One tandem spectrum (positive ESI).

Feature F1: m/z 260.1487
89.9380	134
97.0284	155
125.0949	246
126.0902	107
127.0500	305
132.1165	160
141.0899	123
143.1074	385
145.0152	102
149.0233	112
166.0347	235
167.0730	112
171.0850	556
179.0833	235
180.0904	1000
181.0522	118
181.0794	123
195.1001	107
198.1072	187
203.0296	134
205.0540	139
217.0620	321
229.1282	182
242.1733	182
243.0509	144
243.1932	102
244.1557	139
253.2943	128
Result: Best ion formula, uncertain: C12H22NO5+. This spectrum alone may not be enough to confirm it. Much of the strong signal is not assigned to this ion. Retention 0.9 min.
